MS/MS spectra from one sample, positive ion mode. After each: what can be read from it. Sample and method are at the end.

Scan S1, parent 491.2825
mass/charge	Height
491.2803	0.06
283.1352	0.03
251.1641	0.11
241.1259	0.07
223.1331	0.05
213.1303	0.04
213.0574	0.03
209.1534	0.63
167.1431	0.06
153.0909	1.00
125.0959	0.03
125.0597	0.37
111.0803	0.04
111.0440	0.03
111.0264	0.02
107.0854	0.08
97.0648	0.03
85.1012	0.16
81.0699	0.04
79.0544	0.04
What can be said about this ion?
Fragments with one fitting formula: 167.1431 C11H19O+, 125.0597 C7H9O2+, 107.0854 C8H11+, 85.1012 C6H13+. Formula candidates: C28H43O5S+ 0.38. It comes off at 339 s.

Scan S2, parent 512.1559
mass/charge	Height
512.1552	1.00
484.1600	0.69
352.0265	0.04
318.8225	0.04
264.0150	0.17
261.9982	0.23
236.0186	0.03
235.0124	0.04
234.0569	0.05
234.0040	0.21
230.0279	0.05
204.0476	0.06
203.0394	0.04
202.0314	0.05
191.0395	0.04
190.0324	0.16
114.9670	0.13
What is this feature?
Neutral losses: CO to 484.1600. Formula candidates: C27H30NO5S2+ 0.09. It comes off at 340 s.

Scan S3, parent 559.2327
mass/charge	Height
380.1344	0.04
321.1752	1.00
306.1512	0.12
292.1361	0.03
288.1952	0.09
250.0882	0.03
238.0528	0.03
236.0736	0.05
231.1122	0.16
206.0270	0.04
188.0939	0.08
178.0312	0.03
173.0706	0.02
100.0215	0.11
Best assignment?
Formula candidates: C25H39N2O10S+ 0.09. It comes off at 340 s.

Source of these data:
Organism: Pseudomonas
Mass spectrometer: Q Exactive
Fraction: 6
Data set: Fractions Pseudomonas
Repository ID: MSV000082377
